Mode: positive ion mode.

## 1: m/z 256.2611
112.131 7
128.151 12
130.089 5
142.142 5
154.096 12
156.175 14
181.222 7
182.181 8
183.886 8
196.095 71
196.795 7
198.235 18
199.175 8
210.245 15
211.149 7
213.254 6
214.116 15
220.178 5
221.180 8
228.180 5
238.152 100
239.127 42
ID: Best ion formula, uncertain: C16H34NO+. Much of the strong signal is not assigned to this ion. RT = 88.6 min

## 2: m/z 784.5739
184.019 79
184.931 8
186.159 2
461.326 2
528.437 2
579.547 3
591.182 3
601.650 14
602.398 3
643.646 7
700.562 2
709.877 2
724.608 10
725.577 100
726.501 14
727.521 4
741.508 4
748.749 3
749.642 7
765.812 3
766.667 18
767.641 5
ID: A weak lead: PC 34:0, C42H84NO8P, [M+Na]+. This ion alone may not settle the call. RT = 88.6 min.
Peak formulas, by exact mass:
- m/z 725.577 C41H83NaO6P+ (loss of CHNO2)
- m/z 726.501 C38H74NNaO8P+ (loss of C4H10)

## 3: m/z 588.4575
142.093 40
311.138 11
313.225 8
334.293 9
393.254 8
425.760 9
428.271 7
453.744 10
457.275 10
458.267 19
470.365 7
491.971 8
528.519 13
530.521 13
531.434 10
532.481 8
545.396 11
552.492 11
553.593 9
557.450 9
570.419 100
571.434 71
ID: Best ion formula, uncertain: C36H62NO5+. Much of the strong signal is not assigned to this ion. RT = 88.7 min

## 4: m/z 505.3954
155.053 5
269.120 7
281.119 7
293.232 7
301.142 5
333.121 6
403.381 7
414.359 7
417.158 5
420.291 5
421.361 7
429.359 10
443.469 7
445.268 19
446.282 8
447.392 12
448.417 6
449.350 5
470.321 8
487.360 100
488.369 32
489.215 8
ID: Best ion formula, uncertain: C30H53N2O4+. Much of the strong signal is not assigned to this ion. RT = 88.8 min

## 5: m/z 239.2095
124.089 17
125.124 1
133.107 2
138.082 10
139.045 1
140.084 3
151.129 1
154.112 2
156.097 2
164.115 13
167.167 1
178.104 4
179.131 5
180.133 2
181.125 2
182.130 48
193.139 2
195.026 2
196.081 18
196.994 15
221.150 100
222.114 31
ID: Ion formula C14H27N2O+; adduct and structure open. A better scan would help confirm this. Much of the strong signal is not assigned to this ion. RT = 88.8 min

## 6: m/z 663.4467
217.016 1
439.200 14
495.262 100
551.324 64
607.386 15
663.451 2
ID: Likely Tris(2,4-di-tert-butylphenyl)phosphate, CC(C)(C)c1ccc(OP(=O)(Oc2ccc(C(C)(C)C)cc2C(C)(C)C)Oc2ccc(C(C)(C)C)cc2C(C)(C)C)c(C(C)(C)C)c1 or a close isomer (C42H63O4P, [M+H]+). Class: Organic phosphoric acids and derivatives. RT = 88.8 min.
Candidates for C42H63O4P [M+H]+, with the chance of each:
- Tris(2,4-di-tert-butylphenyl)phosphate, CC(C)(C)c1ccc(OP(=O)(Oc2ccc(C(C)(C)C)cc2C(C)(C)C)Oc2ccc(C(C)(C)C)cc2C(C)(C)C)c(C(C)(C)C)c1 (0.40)
- tris(3,5-ditert-butylphenyl) phosphate, CC(C)(C)c1cc(OP(=O)(Oc2cc(C(C)(C)C)cc(C(C)(C)C)c2)Oc2cc(C(C)(C)C)cc(C(C)(C)C)c2)cc(C(C)(C)C)c1 (0.04)
- none of these (0.56)
Peak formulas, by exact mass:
- m/z 439.200 C26H32O4P+
- m/z 495.262 C30H40O4P+
- m/z 551.324 C34H48O4P+
- m/z 607.386 C38H56O4P+ (loss of C4H8)
- m/z 663.451 C42H64O4P+ precursor

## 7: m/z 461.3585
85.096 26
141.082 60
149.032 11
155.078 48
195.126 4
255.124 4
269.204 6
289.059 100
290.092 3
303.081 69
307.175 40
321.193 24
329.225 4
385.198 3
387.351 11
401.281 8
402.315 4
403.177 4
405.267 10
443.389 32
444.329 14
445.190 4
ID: Best ion formula, uncertain: C29H49O4+. A better scan would help confirm this. Much of the strong signal is not assigned to this ion. RT = 88.9 min

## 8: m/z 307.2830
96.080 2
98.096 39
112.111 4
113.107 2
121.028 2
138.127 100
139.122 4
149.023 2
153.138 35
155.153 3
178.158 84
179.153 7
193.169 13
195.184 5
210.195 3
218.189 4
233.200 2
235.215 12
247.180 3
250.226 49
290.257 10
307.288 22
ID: Tentatively CCC1CC(=NN=C2CC(C)(C)NC(C)(C)C2)CC(C)(C)N1 or a related isomer (C18H34N4, [M+H]+). RT = 88.9 min.
Candidates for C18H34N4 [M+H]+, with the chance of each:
- CC1(C)CC(=NN=C2CC(C)(C)NC(C)(C)C2)CC(C)(C)N1 (0.22)
- CCC1CC(=NN=C2CC(C)(C)NC(C)(C)C2)CC(C)(C)N1 (0.09)
- none of these (0.69)
Peak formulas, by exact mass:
- m/z 98.096 C6H12N+
- m/z 138.127 C9H16N+
- m/z 139.122 C8H15N2+
- m/z 153.138 C9H17N2+
- m/z 178.158 C12H20N+
- m/z 179.153 C11H19N2+
- m/z 193.169 C12H21N2+
- m/z 195.184 C12H23N2+
- m/z 218.189 C15H24N+ (loss of C3H11N3)
- m/z 235.215 C15H27N2+ (loss of C3H8N2)
- m/z 250.226 C15H28N3+ (loss of C3H7N)
- m/z 290.257 C18H32N3+ (loss of NH3)

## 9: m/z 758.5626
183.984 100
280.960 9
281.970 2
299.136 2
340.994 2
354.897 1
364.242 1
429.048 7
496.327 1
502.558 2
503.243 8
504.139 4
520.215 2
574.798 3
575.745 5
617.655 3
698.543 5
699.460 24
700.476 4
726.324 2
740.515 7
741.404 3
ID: Best ion formula, uncertain: C42H81NO8P+. A better scan would help confirm this. Much of the strong signal is not assigned to this ion. RT = 89.0 min

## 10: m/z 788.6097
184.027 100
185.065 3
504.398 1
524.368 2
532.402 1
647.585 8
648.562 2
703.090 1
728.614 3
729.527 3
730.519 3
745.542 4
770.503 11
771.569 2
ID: Best ion formula, uncertain: C44H87NO8P+. RT = 89.0 min.
Peak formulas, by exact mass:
- m/z 184.027 C8H9O3P+•

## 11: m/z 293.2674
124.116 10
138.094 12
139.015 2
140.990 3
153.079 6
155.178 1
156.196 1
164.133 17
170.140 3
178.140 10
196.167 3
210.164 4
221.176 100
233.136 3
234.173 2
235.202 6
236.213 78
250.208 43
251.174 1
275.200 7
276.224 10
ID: Ion formula C17H33N4+; adduct and structure open. A better scan would help confirm this. RT = 89.1 min

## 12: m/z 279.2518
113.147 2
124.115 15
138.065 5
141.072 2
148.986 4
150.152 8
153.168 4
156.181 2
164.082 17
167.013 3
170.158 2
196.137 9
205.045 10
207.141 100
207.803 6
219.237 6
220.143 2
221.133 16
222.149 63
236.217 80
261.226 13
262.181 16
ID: Best ion formula, uncertain: C16H31N4+. A better scan would help confirm this. Much of the strong signal is not assigned to this ion. RT = 89.2 min

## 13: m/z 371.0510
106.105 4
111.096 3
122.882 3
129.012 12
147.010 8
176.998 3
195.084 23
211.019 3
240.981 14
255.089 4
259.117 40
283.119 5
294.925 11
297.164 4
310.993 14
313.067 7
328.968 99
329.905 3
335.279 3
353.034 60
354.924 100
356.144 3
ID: Reads as metal adduct ion. A better scan would help confirm this. RT = 89.2 min

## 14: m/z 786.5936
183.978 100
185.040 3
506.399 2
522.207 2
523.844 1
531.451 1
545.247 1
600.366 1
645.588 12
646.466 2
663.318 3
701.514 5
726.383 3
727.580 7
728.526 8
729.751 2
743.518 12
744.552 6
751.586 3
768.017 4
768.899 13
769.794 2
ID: Best ion formula, uncertain: C44H85NO8P+. Class: Glycerophospholipids. RT = 89.3 min.
Peak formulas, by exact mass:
- m/z 645.588 C39H82O4P+
- m/z 744.552 C41H79NO8P+ (loss of C3H6)

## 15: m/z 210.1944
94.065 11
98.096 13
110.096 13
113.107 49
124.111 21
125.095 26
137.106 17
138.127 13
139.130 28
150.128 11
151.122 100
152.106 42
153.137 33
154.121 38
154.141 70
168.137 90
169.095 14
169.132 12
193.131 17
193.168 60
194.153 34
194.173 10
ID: Ion formula C12H24N3+; adduct and structure open. A better scan would help confirm this. RT = 89.3 min

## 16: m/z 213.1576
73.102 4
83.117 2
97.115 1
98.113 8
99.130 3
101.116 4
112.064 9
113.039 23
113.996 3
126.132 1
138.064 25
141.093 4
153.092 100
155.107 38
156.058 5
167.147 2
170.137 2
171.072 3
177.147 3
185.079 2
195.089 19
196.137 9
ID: Best ion formula, uncertain: C11H21N2O2+. RT = 89.3 min

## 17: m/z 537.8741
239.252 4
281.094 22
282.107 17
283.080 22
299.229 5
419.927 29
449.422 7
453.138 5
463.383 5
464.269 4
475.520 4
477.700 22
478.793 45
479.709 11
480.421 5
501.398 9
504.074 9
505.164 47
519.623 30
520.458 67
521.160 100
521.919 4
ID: Reads as inorganic or metal-containing ion. A better scan would help confirm this. RT = 89.4 min

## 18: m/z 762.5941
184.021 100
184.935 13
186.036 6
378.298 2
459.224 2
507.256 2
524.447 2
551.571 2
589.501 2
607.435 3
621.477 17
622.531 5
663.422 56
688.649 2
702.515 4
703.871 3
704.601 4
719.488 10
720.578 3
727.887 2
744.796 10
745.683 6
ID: Best ion formula, uncertain: C42H85NO8P+. RT = 89.5 min

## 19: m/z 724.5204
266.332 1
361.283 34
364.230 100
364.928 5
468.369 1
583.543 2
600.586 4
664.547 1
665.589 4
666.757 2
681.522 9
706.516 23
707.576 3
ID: Best ion formula, uncertain: C41H75NO7P+. RT = 89.5 min

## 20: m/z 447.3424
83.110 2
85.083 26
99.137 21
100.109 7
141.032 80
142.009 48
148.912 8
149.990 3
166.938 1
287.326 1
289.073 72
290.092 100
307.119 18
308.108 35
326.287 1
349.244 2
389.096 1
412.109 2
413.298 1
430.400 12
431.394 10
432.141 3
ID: Best ion formula, uncertain: C28H47O4+. A better scan would help confirm this. Much of the strong signal is not assigned to this ion. RT = 89.5 min

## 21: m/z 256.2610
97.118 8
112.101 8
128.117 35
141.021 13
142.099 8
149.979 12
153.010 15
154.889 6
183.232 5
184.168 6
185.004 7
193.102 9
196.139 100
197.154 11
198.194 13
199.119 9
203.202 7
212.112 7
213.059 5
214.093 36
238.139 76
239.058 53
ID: Best ion formula, uncertain: C16H34NO+. Much of the strong signal is not assigned to this ion. RT = 89.6 min

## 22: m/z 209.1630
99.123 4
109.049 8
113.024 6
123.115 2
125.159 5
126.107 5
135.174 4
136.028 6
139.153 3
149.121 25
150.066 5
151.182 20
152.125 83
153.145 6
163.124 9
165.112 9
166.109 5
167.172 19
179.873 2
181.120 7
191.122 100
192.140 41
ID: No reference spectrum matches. No formula scored well. Small ions: 165.112 C8H13N4+. RT = 89.6 min

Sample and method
Organism or sample type: Mus musculus
Study design: Lipidomics of mouse lungs during normal postnatal development, comparing post-natal day 7, day 14 and adult animals. Lipid fractions from a modified Folch extraction were analysed by LC-MS/MS.
Method: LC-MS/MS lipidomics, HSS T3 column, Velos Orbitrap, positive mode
Strain: C57BL/6J
Material: lung
Title: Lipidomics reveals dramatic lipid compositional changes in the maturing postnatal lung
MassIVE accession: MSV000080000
